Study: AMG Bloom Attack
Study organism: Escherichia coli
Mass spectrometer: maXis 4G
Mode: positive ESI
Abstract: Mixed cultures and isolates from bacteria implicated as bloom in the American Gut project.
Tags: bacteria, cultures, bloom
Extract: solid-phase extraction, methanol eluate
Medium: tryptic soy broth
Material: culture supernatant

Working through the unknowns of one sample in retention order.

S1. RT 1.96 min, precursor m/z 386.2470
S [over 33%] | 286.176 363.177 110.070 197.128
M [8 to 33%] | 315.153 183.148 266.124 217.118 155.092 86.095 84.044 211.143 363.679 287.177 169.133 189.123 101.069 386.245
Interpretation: Ion formula probably C18H33N4O5+. What was isolated is the M+1 isotope of that ion. (p = 0.53)

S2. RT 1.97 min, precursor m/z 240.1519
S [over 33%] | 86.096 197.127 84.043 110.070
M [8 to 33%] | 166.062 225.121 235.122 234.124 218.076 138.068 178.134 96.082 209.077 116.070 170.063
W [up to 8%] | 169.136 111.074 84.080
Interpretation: Small ions: 96.082 C6H10N+, 86.096 C5H12N+, 84.080 C5H10N+. Possible markers: 86.096 (leucine or isoleucine immonium).

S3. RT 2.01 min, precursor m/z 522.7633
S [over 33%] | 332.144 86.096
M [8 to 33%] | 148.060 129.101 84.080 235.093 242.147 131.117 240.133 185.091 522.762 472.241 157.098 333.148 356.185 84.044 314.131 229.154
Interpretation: Small ions: 86.096 C5H12N+, 84.080 C5H10N+, 84.044 C4H6NO+. Possible markers: 86.096 (leucine or isoleucine immonium), 84.080 (lysine or pipecolate immonium).

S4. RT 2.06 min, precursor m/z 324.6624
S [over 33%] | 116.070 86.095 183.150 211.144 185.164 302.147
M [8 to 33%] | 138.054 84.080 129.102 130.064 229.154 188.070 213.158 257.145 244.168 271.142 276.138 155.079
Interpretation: Small ions: 116.070 C5H10NO2+, 86.095 C5H12N+, 84.080 C5H10N+. Possible markers: 86.095 (leucine or isoleucine immonium), 84.080 (lysine or pipecolate immonium).

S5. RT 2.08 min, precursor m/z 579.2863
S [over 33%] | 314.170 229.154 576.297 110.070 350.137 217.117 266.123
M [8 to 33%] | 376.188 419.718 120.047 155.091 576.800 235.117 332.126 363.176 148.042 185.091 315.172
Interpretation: Likely formula C25H38N8O8 ([M+H]+, ion C25H39N8O8+). (p = 0.75).
Peaks: 350.137: C16H20N3O6+; 332.126: C16H18N3O5+; 185.091: C8H13N2O3+; 155.091: C6H11N4O+; 110.070: C5H8N3+

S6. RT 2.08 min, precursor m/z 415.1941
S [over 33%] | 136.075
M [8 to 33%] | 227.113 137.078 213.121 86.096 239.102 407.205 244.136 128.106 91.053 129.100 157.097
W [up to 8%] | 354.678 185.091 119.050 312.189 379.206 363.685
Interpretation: Likely formula C19H28N4O5 ([M+Na]+, ion C19H28N4NaO5+). Another ion of the same compound would help confirm this. (p = 0.82).
Peaks: 157.097: C7H13N2O2+; 136.075: C8H10NO+; 128.106: C7H14NO+; 119.050: C8H7O+; 86.096: C5H12N+

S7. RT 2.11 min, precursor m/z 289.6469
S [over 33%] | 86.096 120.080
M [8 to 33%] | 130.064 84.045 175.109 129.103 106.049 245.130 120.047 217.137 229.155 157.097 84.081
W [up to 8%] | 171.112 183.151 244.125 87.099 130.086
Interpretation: Small ions: 86.096 C5H12N+, 84.081 C5H10N+, 84.045 C4H6NO+. Possible markers: 86.096 (leucine or isoleucine immonium), 84.045 (glutamate or glutamine fragment).

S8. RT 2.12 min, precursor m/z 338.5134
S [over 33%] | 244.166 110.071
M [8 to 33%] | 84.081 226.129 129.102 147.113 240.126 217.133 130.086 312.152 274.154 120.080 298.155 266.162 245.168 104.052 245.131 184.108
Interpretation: Small ions: 84.081 C5H10N+. Possible markers: 84.081 (lysine or pipecolate immonium).

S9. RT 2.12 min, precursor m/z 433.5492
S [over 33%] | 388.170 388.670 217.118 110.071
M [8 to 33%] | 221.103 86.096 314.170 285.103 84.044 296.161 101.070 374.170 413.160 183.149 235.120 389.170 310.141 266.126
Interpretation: Small ions: 101.070 C4H9N2O+, 86.096 C5H12N+. Possible markers: 86.096 (leucine or isoleucine immonium).

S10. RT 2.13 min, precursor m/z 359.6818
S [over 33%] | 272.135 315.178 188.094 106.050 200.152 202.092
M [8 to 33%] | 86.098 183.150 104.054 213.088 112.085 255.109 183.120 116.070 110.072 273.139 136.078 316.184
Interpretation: Small ions: 116.070 C5H10NO2+, 106.050 C3H8NO3+.

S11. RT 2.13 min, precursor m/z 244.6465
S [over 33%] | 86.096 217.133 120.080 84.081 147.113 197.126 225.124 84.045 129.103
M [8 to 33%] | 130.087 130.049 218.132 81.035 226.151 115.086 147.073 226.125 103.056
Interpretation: Unassigned.

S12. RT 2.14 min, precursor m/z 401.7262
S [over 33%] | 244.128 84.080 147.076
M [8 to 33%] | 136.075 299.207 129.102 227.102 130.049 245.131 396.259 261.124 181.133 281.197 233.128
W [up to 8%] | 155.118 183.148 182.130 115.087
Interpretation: Small ions: 115.087 C5H11N2O+, 84.080 C5H10N+. Possible markers: 84.080 (lysine or pipecolate immonium).

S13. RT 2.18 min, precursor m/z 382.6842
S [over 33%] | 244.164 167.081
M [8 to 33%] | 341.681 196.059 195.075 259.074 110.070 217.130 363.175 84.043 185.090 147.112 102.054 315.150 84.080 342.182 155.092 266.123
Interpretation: Small ions: 102.054 C4H8NO2+, 84.080 C5H10N+.

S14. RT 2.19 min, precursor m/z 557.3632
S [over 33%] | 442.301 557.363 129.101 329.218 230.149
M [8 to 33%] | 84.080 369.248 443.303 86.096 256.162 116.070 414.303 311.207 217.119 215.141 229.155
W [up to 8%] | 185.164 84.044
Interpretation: [M+H]+ of C26H48N6O7; a weak lead is CCC(C)C(NC(=O)C(NC(=O)C(CCCCN)NC(=O)C(N)C(C)O)C(C)C)C(=O)N1CCCC1C(=O)O or something close to it. (p = 0.51).
Ranked candidates for C26H48N6O7 [M+H]+: CCC(C)C(NC(=O)C(NC(=O)C(CCCCN)NC(=O)C(N)C(C)O)C(C)C)C(=O)N1CCCC1C(=O)O (0.16); none of these (0.84)
Peaks: 557.363: C26H49N6O7+ (precursor); 442.301: C21H40N5O5+ (loss of C5H9NO2); 414.303: C20H40N5O4+ (loss of C6H9NO3); 329.218: C15H29N4O4+; 256.162: C7H22N5O5+; 230.149: C10H20N3O3+; 229.155: C11H21N2O3+; 185.164: C10H21N2O+; 129.101: C6H13N2O+; 116.070: C5H10NO2+; 86.096: C5H12N+; 84.080: C5H10N+; 84.044: C4H6NO+

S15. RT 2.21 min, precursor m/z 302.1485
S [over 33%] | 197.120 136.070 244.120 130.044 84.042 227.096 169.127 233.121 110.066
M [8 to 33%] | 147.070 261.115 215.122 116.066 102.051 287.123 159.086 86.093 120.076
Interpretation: Ion formula probably C16H20N3O3+. A better scan would help confirm this. Much of the strong signal is not assigned to this ion.

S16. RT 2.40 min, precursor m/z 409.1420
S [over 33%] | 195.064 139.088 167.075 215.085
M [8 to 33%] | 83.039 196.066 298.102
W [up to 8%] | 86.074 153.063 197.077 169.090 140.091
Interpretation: Formula candidates: C19H25N2O6S+ (score 0.10, explains 79%). Small ions: 139.088 C7H11N2O+.

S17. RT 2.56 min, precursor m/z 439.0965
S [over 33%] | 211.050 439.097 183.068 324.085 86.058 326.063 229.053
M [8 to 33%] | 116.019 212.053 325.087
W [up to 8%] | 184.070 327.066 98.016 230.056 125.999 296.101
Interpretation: Not annotated.

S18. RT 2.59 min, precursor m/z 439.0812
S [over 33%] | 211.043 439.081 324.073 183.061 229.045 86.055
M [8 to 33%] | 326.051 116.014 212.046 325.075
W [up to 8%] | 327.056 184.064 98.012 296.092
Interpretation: Formula candidates: C18H19N2O9S+ (score 0.12, explains 90%).

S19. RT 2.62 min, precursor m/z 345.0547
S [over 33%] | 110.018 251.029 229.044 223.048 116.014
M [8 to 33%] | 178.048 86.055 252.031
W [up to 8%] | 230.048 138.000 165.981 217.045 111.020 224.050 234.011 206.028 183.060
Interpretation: Formula candidates: C16H13N2O5S+ (score 0.20, explains 92%).

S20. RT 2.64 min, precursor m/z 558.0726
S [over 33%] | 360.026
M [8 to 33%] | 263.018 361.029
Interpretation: Formula candidates: C25H20NO12S+ (score 0.09, explains 100%).

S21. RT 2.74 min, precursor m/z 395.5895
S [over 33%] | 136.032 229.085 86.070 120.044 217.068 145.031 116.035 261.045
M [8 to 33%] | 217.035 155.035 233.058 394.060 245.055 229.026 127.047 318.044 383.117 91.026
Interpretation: Unknown.

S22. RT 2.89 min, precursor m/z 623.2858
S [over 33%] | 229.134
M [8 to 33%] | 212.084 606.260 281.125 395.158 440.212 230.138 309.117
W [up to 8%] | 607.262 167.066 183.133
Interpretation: Formula candidates: C36H39N4O6+ (score 0.23, explains 94%). Losses from the precursor: NH3 to 606.260.

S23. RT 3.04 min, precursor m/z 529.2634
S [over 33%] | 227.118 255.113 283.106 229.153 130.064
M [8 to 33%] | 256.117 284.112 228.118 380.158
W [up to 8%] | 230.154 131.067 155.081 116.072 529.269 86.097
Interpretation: Ion formula probably C27H37N4O7+. Another ion of the same compound would help confirm this. (p = 0.84).
Peaks: 529.269: C27H37N4O7+ (precursor); 380.158: C21H22N3O4+ (loss of C6H15NO3); 283.106: C16H15N2O3+; 255.113: C15H15N2O2+; 229.153: C11H21N2O3+; 227.118: C14H15N2O+; 155.081: C7H11N2O2+; 130.064: C9H8N+; 86.097: C5H12N+

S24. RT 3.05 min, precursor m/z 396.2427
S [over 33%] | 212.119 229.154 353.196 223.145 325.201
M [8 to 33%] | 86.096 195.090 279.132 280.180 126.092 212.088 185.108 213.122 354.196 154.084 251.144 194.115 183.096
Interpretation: Losses from the precursor: C3H6 to 354.196. Small ions: 86.096 C5H12N+. Possible markers: 86.096 (leucine or isoleucine immonium).

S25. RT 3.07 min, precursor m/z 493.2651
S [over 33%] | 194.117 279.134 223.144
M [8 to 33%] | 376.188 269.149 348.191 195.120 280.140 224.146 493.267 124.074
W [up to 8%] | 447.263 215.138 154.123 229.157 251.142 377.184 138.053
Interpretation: Likely formula C24H36N4O7 ([M+H]+, ion C24H37N4O7+). (p = 0.87).
Peaks: 493.267: C24H37N4O7+ (precursor); 447.263: C23H35N4O5+ (loss of CH2O2); 376.188: C19H26N3O5+ (loss of C5H11NO2); 279.134: C14H19N2O4+; 269.149: C13H21N2O4+; 251.142: C18H19O+; 229.157: C16H21O+; 223.144: C12H19N2O2+; 215.138: C10H19N2O3+; 194.117: C11H16NO2+; 154.123: C9H16NO+
